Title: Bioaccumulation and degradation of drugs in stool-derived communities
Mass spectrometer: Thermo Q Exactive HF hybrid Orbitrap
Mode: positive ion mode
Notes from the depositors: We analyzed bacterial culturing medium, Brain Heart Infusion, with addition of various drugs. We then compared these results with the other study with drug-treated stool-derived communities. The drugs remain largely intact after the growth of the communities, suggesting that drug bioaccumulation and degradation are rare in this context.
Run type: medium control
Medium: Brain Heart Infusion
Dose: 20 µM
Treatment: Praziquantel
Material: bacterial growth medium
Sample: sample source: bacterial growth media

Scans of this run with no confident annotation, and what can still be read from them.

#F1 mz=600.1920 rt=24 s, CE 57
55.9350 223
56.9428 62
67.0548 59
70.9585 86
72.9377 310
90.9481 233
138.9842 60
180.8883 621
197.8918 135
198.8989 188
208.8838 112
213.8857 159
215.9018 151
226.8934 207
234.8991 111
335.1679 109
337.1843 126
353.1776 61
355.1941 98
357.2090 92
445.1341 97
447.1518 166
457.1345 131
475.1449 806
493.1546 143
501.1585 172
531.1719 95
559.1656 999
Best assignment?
Fragments with one fitting formula: 67.0548 C5H7+.

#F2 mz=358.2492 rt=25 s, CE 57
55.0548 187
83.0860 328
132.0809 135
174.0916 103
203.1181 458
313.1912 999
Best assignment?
Best ion formula, uncertain: C21H32N3O2+. Confidence 0.56.
Ranked candidates for C21H31N3O2 [M+H]+: CN(C)Cc1c(OCC2CC2)ccc2c(CCC3CCNCC3)noc12 (13%); none of these (87%)
Annotated peaks: 313.1912 C19H25N2O2+ (loss of C2H7N); 203.1181 C12H15N2O+ (loss of C9H17NO); 174.0916 C11H12NO+ (loss of C10H20N2O); 132.0809 C9H10N+; 83.0860 C6H11+; 55.0548 C4H7+

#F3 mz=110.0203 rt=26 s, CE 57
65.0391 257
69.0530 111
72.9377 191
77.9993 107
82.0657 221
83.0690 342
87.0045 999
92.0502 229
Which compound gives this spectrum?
Reads as magnesium adduct ion (MgC2H4N3O+). A better scan would help confirm this. Confidence 0.90.

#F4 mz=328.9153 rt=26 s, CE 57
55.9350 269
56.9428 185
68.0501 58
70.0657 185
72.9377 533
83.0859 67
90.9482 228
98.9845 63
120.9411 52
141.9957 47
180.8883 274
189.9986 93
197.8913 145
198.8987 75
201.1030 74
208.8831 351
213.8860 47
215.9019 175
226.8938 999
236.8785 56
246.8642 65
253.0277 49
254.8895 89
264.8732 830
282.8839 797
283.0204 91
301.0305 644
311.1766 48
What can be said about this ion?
Reads as inorganic or metal-containing ion. Confidence 0.80.

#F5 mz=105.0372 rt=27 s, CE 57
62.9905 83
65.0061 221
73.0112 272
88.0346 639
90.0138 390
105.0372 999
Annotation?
Ion C4H9OS+, likely [M+H]+ of C4H8OS; structure open. Confidence 0.90.
Annotated peaks: 105.0372 precursor; 73.0112 C3H5S+ (loss of CH4O); 65.0061 CH5OS+ (loss of C3H4); 62.9905 CH3OS+ (loss of C3H6)

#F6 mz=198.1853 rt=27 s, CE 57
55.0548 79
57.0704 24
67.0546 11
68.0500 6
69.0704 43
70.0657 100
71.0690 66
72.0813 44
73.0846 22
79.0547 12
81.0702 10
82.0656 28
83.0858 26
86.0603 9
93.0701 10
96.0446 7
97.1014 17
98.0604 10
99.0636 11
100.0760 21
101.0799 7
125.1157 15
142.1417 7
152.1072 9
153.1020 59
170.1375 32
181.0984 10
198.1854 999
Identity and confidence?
[M+H]+ of C12H23NO; best candidate, uncertain: Azacyclotridecan-2-one, O=C1CCCCCCCCCCCN1. Confidence 0.60.
Ranked candidates: Azacyclotridecan-2-one, O=C1CCCCCCCCCCCN1 as [M+H]+ (60%); 5-aminododecanoic acid, CCCCCCCC(N)CCCC(=O)O as [M+H-H2O]+ (3%); none of these (37%)
Annotated peaks: 198.1854 precursor; 100.0760 C5H10NO+ (loss of C7H14); 98.0604 C5H8NO+ (loss of C7H16); 97.1014 C7H13+ (loss of C5H11NO); 93.0701 C7H9+ (loss of C5H15NO); 86.0603 C4H8NO+ (loss of C8H16); 83.0858 C6H11+ (loss of C6H13NO); 82.0656 C5H8N+ (loss of C7H16O); 81.0702 C6H9+ (loss of C6H15NO); 79.0547 C6H7+ (loss of C6H17NO); 72.0813 C4H10N+ (loss of C8H14O); 70.0657 C4H8N+ (loss of C8H16O); 69.0704 C5H9+ (loss of C7H15NO); 68.0500 C4H6N+ (loss of C8H18O); 67.0546 C5H7+ (loss of C7H17NO); 57.0704 C4H9+ (loss of C8H15NO); 55.0548 C4H7+ (loss of C8H17NO)

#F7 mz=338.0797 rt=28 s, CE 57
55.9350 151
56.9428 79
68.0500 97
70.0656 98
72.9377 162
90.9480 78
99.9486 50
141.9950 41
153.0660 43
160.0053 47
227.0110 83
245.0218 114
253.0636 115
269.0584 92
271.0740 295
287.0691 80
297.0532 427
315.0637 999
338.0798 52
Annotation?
Reads as iron adduct ion (FeC13H20N3O4+). Confidence 0.77.

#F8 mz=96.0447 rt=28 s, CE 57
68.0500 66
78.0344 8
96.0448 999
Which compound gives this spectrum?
[M+H]+ of C5H5NO; best candidate, uncertain: 3-hydroxypyridine, Oc1cccnc1. Confidence 0.52.
Ranked candidates for C5H5NO [M+H]+: 3-hydroxypyridine, Oc1cccnc1 (52%); 4-Pyridinol, O=c1cc[nH]cc1 (10%); none of these (38%)
Annotated peaks: 96.0448 precursor; 78.0344 C5H4N+ (loss of H2O); 68.0500 C4H6N+ (loss of CO)

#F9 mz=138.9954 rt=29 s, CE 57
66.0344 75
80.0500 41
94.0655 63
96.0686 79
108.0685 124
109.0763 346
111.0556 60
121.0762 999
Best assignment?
Unassigned. The spectrum may be mixed.

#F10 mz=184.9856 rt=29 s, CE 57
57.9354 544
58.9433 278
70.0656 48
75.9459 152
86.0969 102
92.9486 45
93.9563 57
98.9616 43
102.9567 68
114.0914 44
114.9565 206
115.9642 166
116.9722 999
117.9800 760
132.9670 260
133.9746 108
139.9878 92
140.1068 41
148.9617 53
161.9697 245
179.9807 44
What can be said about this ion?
Reads as inorganic or metal-containing ion. Confidence 0.80.

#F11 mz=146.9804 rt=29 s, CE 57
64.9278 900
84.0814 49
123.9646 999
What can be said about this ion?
Reads as inorganic or metal-containing ion. Confidence 0.80.

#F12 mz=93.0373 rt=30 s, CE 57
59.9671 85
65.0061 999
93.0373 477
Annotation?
[M+H]+ of C3H8OS; best candidate, uncertain: 1-methylsulfinylethane, CCS(C)=O. Confidence 0.51.
Ranked candidates for C3H8OS [M+H]+: 1-methylsulfinylethane, CCS(C)=O (51%); none of these (49%)
Annotated peaks: 93.0373 precursor; 65.0061 CH5OS+ (loss of C2H4)

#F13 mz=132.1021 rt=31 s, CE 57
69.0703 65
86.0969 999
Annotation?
Ion C6H14NO2+, likely [M+H]+ of C6H13NO2; structure open. Class: Carboxylic acids and derivatives. Confidence 0.89.
Ranked candidates for C6H13NO2 [M+H]+: Leucine, CC(C)CC(N)C(=O)O (16%); Norleucine, CCCCC(N)C(=O)O (5%); none of these (79%)
Annotated peaks: 86.0969 C5H12N+ (loss of CH2O2); 69.0703 C5H9+ (loss of CH5NO2)

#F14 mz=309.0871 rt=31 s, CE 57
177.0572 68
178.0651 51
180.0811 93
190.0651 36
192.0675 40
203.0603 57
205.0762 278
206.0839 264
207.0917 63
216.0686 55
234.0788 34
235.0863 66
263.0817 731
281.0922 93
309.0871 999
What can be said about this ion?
[M+H]+ of C17H12N2O4; best candidate, uncertain: Flazin, O=C(O)c1cc2c([nH]c3ccccc32)c(-c2ccc(CO)o2)n1. Confidence 0.52.
Ranked candidates for C17H12N2O4 [M+H]+: Flazin, O=C(O)c1cc2c([nH]c3ccccc32)c(-c2ccc(CO)o2)n1 (52%); O=C1c2ncccc2-c2[nH]c(=O)c3cc(CO)c(CO)cc3c21 (3%); none of these (45%)
Annotated peaks: 309.0871 precursor; 281.0922 C16H13N2O3+ (loss of CO); 263.0817 C16H11N2O2+ (loss of CH2O2); 207.0917 C14H11N2+ (loss of C3H2O4); 206.0839 C14H10N2+•; 205.0762 C14H9N2+ (loss of C3H4O4); 190.0651 C14H8N+ (loss of C3H5NO4); 180.0811 C13H10N+ (loss of C4H3NO4); 178.0651 C13H8N+ (loss of C4H5NO4)

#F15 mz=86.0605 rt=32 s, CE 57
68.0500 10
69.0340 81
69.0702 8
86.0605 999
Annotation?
Tentatively 2-Pyrrolidinone, OC1=NCCC1 or a related isomer (C4H7NO, [M+H]+). Confidence 0.66.
Ranked candidates: 2-Pyrrolidinone, OC1=NCCC1 as [M+H]+ (44%); gamma-Aminobutyric acid, NCCCC(=O)O as [M+H-H2O]+ (5%); none of these (51%)
Annotated peaks: 86.0605 precursor; 69.0340 C4H5O+ (loss of NH3); 68.0500 C4H6N+ (loss of H2O)

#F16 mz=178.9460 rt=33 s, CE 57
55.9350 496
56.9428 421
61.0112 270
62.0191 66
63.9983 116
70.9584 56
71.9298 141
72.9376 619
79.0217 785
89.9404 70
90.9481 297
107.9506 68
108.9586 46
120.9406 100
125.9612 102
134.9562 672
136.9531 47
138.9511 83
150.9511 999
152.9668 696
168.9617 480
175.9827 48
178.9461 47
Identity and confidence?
Reads as inorganic or metal-containing ion. Confidence 0.80.

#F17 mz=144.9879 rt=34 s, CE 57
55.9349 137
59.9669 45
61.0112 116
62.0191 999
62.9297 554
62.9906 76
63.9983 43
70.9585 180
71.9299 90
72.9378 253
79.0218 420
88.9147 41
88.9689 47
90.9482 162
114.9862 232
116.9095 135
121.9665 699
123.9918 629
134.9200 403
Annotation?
Reads as inorganic or metal-containing ion. Confidence 0.80.

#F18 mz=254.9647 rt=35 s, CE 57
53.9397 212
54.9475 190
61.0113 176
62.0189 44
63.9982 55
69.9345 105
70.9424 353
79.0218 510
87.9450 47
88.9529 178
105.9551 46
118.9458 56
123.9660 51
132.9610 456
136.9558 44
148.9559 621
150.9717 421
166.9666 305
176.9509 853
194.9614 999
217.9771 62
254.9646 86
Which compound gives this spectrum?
Reads as inorganic or metal-containing ion. Confidence 0.80.

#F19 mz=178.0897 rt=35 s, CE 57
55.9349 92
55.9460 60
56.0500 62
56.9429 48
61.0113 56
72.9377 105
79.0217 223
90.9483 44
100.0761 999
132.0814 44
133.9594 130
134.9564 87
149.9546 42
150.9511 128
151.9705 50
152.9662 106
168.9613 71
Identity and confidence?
Ion C7H16NO2S+, likely [M+H]+ of C7H15NO2S; structure open. A better scan would help confirm this. Confidence 0.91.
Annotated peaks: 100.0761 C5H10NO+ (loss of C2H6OS); 79.0217 C2H7OS+ (loss of C5H9NO); 61.0113 C2H5S+ (loss of C5H11NO2); 56.0500 C3H6N+ (loss of C4H10O2S)
